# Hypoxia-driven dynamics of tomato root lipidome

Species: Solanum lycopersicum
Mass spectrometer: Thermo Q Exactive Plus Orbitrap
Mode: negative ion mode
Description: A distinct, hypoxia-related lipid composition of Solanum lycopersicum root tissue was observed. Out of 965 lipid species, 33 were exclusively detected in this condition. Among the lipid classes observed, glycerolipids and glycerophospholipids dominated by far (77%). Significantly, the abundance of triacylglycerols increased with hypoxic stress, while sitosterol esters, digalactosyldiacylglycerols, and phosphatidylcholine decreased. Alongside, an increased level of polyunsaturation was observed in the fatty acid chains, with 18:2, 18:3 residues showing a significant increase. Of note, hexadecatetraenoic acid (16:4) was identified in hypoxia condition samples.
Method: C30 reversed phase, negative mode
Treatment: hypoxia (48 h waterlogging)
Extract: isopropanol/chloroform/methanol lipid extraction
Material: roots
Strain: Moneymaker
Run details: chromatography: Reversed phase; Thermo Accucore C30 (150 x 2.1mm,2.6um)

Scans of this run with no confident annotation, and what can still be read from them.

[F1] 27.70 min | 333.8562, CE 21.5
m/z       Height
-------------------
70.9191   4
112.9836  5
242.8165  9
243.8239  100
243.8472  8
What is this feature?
Reads as inorganic or metal-containing ion. A better scan would help confirm this.

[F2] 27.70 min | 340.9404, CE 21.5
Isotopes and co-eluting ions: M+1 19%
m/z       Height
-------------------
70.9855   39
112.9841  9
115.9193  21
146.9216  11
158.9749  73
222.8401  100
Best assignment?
Reads as inorganic or metal-containing ion.

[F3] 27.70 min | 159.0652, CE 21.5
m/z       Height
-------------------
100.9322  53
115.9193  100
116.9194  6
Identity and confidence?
Reads as inorganic or metal-containing ion. The spectrum may be mixed.
